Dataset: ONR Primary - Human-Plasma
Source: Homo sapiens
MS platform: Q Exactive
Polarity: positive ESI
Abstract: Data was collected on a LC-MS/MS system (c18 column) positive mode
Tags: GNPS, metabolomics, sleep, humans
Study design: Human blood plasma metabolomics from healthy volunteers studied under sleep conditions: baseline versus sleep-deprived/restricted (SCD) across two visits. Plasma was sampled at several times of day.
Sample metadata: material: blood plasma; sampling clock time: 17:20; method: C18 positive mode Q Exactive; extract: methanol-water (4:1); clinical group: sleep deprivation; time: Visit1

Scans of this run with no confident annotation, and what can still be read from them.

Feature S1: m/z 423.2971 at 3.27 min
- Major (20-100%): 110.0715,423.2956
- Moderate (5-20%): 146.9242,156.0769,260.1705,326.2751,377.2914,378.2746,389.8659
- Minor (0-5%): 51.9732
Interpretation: Likely formula C22H38N4O4 ([M+H]+, ion C22H39N4O4+). Confidence 0.72.
Peak assignments: m/z 110.0715 C5H8N3+; m/z 156.0769 C6H10N3O2+; m/z 377.2914 C21H37N4O2+ (CH2O2 lost); m/z 378.2746 C21H36N3O3+ (CH3NO lost); m/z 423.2956 C22H39N4O4+ (precursor)
Possible structures for C22H38N4O4 [M+H]+ (probability): CCCCCCCCCCCCC(=O)NCCC(=O)NC(Cc1cnc[nH]1)C(=O)O 0.16; CCCCCCCCCCC(=O)NC(C(=O)NC(Cc1cnc[nH]1)C(=O)O)C(C)C (in silico) 0.04; CCCCCCCCCCCCCC(=O)NCC(=O)NC(Cc1cnc[nH]1)C(=O)O (in silico) 0.03; not listed 0.77

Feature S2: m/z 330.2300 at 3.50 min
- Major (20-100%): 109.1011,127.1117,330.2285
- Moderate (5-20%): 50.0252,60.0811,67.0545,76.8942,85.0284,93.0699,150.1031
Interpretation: Low-mass fragments fit 127.1117 C8H15O+, 109.1011 C8H13+, 93.0699 C7H9+, 85.0284 C4H5O2+, 67.0545 C5H7+, 60.0811 C3H10N+. Ranked ion formulas (unconfirmed): C16H33N3O2P+ (87% of fragment height). The first would be C16H32N3O2P as [M+H]+. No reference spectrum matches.

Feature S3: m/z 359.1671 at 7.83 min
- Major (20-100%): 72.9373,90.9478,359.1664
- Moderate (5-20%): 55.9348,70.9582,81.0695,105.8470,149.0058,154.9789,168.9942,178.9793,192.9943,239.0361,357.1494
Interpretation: Likely iron adduct ion: FeC17H34NOCl+. Confidence 0.75.

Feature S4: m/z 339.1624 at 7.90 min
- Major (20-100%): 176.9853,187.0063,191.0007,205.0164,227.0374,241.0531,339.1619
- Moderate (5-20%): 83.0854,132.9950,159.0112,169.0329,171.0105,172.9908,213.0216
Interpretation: Low-mass fragments fit 83.0854 C6H11+. No formula scored well. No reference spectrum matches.

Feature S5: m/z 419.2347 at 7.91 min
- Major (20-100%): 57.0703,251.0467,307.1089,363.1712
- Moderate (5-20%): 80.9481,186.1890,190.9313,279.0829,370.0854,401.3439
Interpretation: Tentatively CC(C)(C)c1ccc(OP(=O)(O)Oc2ccccc2C(C)(C)C)c(C(C)(C)C)c1 or a related isomer (C24H35O4P, [M+H]+). Class: Organic phosphoric acids and derivatives. Confidence 0.50.
Peak assignments: m/z 57.0703 C4H9+; m/z 251.0467 C12H12O4P+; m/z 307.1089 C16H20O4P+; m/z 363.1712 C20H28O4P+ (C4H8 lost)
Possible structures for C24H35O4P [M+H]+ (probability): CC(C)(C)c1ccc(OP(=O)(O)Oc2ccccc2C(C)(C)C)c(C(C)(C)C)c1 0.22; CC(C)(C)c1ccc(OP(=O)(O)Oc2ccc(C(C)(C)C)cc2C(C)(C)C)cc1 (in silico) 0.05; not listed 0.73

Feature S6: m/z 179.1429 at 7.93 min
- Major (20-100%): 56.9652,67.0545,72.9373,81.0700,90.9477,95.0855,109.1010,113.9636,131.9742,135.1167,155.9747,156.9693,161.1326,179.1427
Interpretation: Best ion formula, uncertain: C12H19O+. This scan alone may not settle the call. Much of the strong signal is not assigned to this ion.

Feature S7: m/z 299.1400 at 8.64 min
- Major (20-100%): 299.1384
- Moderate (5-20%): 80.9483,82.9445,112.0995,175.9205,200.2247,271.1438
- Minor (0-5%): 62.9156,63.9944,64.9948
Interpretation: Best ion formula, uncertain: C17H19N2O3+. This scan alone may not settle the call.

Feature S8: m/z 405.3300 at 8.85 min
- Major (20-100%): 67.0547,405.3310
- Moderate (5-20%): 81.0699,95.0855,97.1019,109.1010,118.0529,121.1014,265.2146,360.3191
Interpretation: Low-mass fragments fit 121.1014 C9H13+, 109.1010 C8H13+, 95.0855 C7H11+, 81.0699 C6H9+, 67.0547 C5H7+. No formula scored well. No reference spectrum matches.

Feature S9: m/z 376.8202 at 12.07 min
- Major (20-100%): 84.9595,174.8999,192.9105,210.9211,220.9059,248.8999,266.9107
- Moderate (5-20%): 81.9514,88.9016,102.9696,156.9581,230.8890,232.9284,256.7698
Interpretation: Reads as inorganic or metal-containing ion. Confidence 0.80.
